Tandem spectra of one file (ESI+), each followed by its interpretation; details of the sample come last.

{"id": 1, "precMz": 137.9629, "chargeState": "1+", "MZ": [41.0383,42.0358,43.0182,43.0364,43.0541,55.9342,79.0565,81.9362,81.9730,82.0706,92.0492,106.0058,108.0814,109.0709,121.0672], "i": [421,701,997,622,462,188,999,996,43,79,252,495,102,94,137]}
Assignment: No confident formula. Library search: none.

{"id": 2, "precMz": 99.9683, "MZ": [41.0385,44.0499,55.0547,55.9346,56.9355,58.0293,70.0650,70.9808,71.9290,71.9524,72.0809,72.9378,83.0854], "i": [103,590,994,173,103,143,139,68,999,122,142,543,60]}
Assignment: No confident formula. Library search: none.

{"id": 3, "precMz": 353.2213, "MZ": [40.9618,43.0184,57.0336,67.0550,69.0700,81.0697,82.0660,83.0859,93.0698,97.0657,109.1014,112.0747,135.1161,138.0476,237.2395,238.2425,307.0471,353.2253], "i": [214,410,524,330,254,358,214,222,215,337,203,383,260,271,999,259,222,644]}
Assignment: Low-mass fragments fit 109.1014 C8H13+, 97.0657 C6H9O+, 93.0698 C7H9+, 83.0859 C6H11+, 82.0660 C5H8N+, 81.0697 C6H9+, 69.0700 C5H9+, 67.0550 C5H7+, 57.0336 C3H5O+, 43.0184 C2H3O+. No confident formula. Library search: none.

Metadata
Source: Homo sapiens
MS platform: 6545 Q-TOF LC/MS
Study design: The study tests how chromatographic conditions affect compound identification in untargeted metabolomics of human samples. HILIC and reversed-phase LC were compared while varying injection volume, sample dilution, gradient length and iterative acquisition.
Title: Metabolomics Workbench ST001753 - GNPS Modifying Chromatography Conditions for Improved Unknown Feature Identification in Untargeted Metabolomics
